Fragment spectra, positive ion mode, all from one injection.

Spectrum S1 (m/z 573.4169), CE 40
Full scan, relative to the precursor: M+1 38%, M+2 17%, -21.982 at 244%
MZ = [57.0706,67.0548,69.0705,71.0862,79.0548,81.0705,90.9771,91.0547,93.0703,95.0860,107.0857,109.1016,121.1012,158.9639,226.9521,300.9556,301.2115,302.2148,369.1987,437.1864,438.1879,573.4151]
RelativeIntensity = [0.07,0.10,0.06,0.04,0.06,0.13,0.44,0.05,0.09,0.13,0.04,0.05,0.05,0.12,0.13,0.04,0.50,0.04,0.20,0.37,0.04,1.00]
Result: Small ions: 121.1012 C9H13+, 109.1016 C8H13+, 107.0857 C8H11+, 95.0860 C7H11+, 93.0703 C7H9+, 91.0547 C7H7+, 81.0705 C6H9+, 79.0548 C6H7+, 71.0862 C5H11+, 69.0705 C5H9+, 67.0548 C5H7+, 57.0706 C4H9+. RT 622 s.

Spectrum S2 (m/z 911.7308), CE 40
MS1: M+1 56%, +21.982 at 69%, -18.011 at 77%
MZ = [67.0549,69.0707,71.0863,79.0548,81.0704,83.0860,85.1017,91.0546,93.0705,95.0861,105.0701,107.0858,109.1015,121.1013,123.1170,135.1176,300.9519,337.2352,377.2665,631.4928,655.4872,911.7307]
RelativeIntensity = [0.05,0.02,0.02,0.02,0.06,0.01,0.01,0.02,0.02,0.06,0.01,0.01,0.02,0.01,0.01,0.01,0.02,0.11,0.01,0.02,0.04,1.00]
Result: Tentative composition C55H100NaO8+. RT 622 s.
Peaks:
  67.0549 = C5H7+
  69.0707 = C5H9+
  71.0863 = C5H11+
  79.0548 = C6H7+
  81.0704 = C6H9+
  83.0860 = C6H11+
  85.1017 = C6H13+
  91.0546 = C7H7+
  93.0705 = C7H9+
  95.0861 = C7H11+
  105.0701 = C8H9+
  107.0858 = C8H11+
  109.1015 = C8H13+
  121.1013 = C9H13+
  123.1170 = C9H15+
  135.1176 = C10H15+
  337.2352 = C18H34NaO4+
  377.2665 = C21H38NaO4+
  911.7307 = C55H100NaO8+ precursor

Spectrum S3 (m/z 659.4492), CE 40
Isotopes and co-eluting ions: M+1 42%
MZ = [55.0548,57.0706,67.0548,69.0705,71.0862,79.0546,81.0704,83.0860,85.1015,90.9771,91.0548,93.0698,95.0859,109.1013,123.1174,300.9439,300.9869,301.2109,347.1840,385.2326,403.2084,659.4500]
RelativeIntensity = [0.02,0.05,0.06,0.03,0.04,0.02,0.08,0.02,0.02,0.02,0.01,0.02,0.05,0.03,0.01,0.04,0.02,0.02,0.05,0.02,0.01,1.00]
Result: Tentative composition C37H64NaO8+. RT 622 s.
Peaks:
  55.0548 = C4H7+
  57.0706 = C4H9+
  67.0548 = C5H7+
  69.0705 = C5H9+
  71.0862 = C5H11+
  79.0546 = C6H7+
  81.0704 = C6H9+
  83.0860 = C6H11+
  85.1015 = C6H13+
  91.0548 = C7H7+
  93.0698 = C7H9+
  95.0859 = C7H11+
  109.1013 = C8H13+
  123.1174 = C9H15+
  347.1840 = C18H28NaO5+
  659.4500 = C37H64NaO8+ precursor

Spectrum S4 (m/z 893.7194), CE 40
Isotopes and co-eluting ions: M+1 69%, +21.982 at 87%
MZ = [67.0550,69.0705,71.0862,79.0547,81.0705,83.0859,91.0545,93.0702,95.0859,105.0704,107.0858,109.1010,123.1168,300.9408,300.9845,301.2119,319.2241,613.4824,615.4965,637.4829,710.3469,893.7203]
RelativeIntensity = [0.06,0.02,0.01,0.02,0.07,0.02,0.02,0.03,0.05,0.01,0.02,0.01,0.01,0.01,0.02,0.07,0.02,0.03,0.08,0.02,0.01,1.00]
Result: Tentative composition C55H98NaO7+. Another ion of the same compound would help confirm this. RT 623 s.
Peaks:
  67.0550 = C5H7+
  69.0705 = C5H9+
  71.0862 = C5H11+
  79.0547 = C6H7+
  81.0705 = C6H9+
  83.0859 = C6H11+
  91.0545 = C7H7+
  93.0702 = C7H9+
  95.0859 = C7H11+
  105.0704 = C8H9+
  107.0858 = C8H11+
  109.1010 = C8H13+
  123.1168 = C9H15+
  615.4965 = C37H68NaO5+
  637.4829 = C39H66NaO5+
  893.7203 = C55H98NaO7+ precursor

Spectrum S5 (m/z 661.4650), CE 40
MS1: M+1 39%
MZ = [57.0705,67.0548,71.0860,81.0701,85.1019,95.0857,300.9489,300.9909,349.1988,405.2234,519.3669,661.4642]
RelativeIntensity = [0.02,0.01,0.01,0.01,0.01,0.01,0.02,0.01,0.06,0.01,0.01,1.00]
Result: Ion C37H66NaO8+, likely [M+Na]+ of C37H66O8; structure open. Class: Fatty Acyls. RT 623 s.
Peaks:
  57.0705 = C4H9+
  67.0548 = C5H7+
  71.0860 = C5H11+
  81.0701 = C6H9+
  85.1019 = C6H13+
  95.0857 = C7H11+
  349.1988 = C18H30NaO5+
  519.3669 = C29H52NaO6+
  661.4642 = C37H66NaO8+ precursor
Ranked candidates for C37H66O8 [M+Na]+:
  CCCCCCCCCCCCCCCC(=O)OCC(O)COC(=O)CC=CCC1C(O)CC(O)C1C=CC(O)CCCCC 0.07
  CCCCCC(O)C=CC1C(O)CC(O)C1CC=CCC(=O)OCC(O)COC(=O)CCCCCCCCCCCCC(C)C 0.06
  not listed 0.87

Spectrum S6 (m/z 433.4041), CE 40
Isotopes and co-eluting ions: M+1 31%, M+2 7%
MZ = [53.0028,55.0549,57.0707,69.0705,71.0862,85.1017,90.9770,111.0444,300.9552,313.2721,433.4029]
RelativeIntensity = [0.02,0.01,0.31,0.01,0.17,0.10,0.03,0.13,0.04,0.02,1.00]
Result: Ion C29H53O2+, likely [M+H]+ of C29H52O2; structure open. RT 623 s.
Peaks:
  53.0028 = C3HO+
  57.0707 = C4H9+
  71.0862 = C5H11+
  85.1017 = C6H13+
  111.0444 = C6H7O2+
  433.4029 = C29H53O2+ precursor
Ranked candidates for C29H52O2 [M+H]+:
  5-Tricosyl-1,3-benzenediol, CCCCCCCCCCCCCCCCCCCCCCCc1cc(O)cc(O)c1 0.30
  not listed 0.70

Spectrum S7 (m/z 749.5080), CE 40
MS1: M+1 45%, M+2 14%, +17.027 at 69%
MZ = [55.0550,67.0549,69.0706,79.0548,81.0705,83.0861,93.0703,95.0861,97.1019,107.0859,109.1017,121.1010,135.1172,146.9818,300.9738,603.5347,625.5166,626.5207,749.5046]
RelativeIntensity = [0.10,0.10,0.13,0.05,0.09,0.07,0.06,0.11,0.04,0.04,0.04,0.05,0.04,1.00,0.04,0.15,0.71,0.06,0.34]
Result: Small ions: 121.1010 C9H13+, 95.0861 C7H11+, 93.0703 C7H9+, 83.0861 C6H11+, 81.0705 C6H9+, 79.0548 C6H7+, 69.0706 C5H9+, 67.0549 C5H7+. RT 623 s.

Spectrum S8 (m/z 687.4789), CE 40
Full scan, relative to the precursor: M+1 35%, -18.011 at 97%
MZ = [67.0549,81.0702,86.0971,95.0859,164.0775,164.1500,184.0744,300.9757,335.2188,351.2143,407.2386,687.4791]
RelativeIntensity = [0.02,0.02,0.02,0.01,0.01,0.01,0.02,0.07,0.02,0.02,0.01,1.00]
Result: Small ions: 95.0859 C7H11+, 86.0971 C5H12N+, 81.0702 C6H9+, 67.0549 C5H7+. RT 623 s.

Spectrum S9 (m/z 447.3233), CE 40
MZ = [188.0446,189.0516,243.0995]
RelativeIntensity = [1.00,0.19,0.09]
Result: Tentative composition C29H44NaO2+. Another ion of the same compound would help confirm this. The spectrum may be mixed. RT 623 s.

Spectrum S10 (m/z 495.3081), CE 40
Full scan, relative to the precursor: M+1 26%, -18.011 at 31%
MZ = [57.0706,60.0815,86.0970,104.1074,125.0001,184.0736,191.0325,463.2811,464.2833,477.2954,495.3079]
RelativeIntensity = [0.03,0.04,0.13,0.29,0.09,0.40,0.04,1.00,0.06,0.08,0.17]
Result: Small ions: 104.1074 C5H14NO+, 86.0970 C5H12N+. Commonly read as 104.1074 (choline), though other structures fit. Ranked ion formulas (unconfirmed): C26H43N2O7+ (58% of fragment height). RT 624 s.

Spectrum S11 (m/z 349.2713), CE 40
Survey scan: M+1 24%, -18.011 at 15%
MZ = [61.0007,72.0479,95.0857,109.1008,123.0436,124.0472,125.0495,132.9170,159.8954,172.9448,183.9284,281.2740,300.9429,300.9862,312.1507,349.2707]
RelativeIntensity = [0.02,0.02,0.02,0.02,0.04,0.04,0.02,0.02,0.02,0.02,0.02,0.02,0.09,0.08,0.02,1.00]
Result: Ion formula C20H38NaO3+; adduct and structure open. Another ion of the same compound would help confirm this. RT 624 s.

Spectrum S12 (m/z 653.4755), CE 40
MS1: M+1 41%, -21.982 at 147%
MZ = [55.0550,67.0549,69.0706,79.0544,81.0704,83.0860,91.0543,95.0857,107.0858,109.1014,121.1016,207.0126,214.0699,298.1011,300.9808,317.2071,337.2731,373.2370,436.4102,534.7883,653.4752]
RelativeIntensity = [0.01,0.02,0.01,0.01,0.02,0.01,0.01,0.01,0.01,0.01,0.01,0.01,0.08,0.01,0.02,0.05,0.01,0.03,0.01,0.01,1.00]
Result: Tentative composition C39H66NaO6+. This spectrum alone may not be enough to confirm it. RT 624 s.

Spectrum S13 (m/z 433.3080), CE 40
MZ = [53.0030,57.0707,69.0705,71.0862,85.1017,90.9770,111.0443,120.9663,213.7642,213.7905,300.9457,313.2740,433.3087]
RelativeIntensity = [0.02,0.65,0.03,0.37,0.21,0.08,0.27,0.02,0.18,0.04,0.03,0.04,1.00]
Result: Small ions: 111.0443 C6H7O2+, 85.1017 C6H13+, 71.0862 C5H11+. The spectrum may be mixed. RT 624 s.

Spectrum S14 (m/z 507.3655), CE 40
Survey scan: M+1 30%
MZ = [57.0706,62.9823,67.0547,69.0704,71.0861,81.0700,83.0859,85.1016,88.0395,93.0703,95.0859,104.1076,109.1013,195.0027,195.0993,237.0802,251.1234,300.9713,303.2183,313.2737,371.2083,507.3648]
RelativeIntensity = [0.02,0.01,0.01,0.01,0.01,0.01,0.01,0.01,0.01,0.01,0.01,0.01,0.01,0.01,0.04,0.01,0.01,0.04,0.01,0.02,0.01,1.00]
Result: Ion formula C28H52NaO6+; adduct and structure open. Class: Glycerolipids. This scan alone may not settle the call. RT 624 s.
Peaks:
  57.0706 = C4H9+
  67.0547 = C5H7+
  69.0704 = C5H9+
  71.0861 = C5H11+
  81.0700 = C6H9+
  83.0859 = C6H11+
  85.1016 = C6H13+
  93.0703 = C7H9+
  95.0859 = C7H11+
  109.1013 = C8H13+
  195.0993 = C9H16NaO3+
  303.2183 = C16H31O5+
  313.2737 = C19H37O3+
  507.3648 = C28H52NaO6+ precursor

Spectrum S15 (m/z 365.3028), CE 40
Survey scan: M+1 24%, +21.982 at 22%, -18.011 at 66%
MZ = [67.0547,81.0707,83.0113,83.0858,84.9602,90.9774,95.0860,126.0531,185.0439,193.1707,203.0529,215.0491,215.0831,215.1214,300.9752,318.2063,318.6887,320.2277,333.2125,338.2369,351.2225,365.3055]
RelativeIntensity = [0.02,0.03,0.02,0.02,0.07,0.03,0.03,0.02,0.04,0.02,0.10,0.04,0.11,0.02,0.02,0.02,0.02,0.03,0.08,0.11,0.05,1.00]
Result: Small ions: 95.0860 C7H11+, 83.0858 C6H11+, 81.0707 C6H9+, 67.0547 C5H7+. RT 624 s.

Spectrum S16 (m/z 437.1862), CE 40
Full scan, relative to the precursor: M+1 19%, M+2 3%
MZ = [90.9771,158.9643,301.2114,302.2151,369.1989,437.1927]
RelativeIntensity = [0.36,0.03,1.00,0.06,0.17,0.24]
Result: Ranked ion formulas (unconfirmed): C18H34N2O6PS+ (81% of fragment height). RT 625 s.

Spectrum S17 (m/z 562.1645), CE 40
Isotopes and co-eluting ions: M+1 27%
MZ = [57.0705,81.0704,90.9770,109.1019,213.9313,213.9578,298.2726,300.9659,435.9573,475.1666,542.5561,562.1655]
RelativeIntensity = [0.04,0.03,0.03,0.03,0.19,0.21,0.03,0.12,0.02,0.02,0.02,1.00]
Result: Small ions: 109.1019 C8H13+, 81.0704 C6H9+, 57.0705 C4H9+. RT 625 s.

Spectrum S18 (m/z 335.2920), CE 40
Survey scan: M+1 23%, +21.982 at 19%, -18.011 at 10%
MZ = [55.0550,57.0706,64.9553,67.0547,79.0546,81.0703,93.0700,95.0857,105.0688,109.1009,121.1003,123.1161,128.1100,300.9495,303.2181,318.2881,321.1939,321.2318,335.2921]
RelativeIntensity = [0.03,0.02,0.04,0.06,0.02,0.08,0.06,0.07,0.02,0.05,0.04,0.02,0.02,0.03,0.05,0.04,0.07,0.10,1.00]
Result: Small ions: 95.0857 C7H11+, 93.0700 C7H9+, 81.0703 C6H9+, 79.0546 C6H7+, 67.0547 C5H7+, 57.0706 C4H9+. RT 625 s.

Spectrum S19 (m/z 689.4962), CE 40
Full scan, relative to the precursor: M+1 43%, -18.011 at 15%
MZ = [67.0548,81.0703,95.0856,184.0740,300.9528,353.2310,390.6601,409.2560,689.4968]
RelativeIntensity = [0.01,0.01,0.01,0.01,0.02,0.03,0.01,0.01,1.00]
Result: Small ions: 95.0856 C7H11+, 81.0703 C6H9+, 67.0548 C5H7+. RT 625 s.

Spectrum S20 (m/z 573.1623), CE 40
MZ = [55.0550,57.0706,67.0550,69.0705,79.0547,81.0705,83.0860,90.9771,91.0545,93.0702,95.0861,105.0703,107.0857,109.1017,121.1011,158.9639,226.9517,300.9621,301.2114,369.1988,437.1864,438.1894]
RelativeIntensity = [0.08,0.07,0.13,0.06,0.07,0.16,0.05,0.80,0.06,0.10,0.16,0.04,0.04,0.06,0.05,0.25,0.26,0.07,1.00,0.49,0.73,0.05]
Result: Small ions: 121.1011 C9H13+, 109.1017 C8H13+, 95.0861 C7H11+, 93.0702 C7H9+, 91.0545 C7H7+, 81.0705 C6H9+, 79.0547 C6H7+, 69.0705 C5H9+, 67.0550 C5H7+, 57.0706 C4H9+. The spectrum may be mixed. RT 625 s.

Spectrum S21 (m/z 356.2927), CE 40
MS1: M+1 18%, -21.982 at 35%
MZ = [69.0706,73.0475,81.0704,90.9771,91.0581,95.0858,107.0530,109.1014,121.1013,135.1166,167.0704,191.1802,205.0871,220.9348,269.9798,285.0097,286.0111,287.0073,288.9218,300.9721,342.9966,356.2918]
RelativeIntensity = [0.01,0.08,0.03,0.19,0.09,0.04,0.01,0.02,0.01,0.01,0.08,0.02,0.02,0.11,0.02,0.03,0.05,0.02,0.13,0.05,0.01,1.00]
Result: Ion formula C22H39NNaO+; adduct and structure open. Another ion of the same compound would help confirm this. RT 625 s.

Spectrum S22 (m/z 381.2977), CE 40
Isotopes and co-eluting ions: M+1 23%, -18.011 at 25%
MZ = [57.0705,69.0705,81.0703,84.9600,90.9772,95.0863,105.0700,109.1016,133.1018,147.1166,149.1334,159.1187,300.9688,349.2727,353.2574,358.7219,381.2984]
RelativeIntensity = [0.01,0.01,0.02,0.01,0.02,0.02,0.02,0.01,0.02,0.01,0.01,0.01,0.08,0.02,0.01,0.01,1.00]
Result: Ion formula C21H42NaO4+; adduct and structure open. Class: Glycerolipids. Another ion of the same compound would help confirm this. RT 626 s.
Peaks:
  57.0705 = C4H9+
  69.0705 = C5H9+
  81.0703 = C6H9+
  95.0863 = C7H11+
  105.0700 = C8H9+
  109.1016 = C8H13+
  133.1018 = C10H13+
  147.1166 = C11H15+
  149.1334 = C11H17+
  349.2727 = C20H38NaO3+ (CH4O lost)
  381.2984 = C21H42NaO4+ precursor

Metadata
Organism: Triticum aestivum
Acquired on: Thermo Q Exactive HF-X Orbitrap
Method: positive polarity, C18
Material: grain
Extract: 80% methanol
Strain: Zhoumai 22
Run details: sample source: wheat grains; cultivar: ZM22
Title: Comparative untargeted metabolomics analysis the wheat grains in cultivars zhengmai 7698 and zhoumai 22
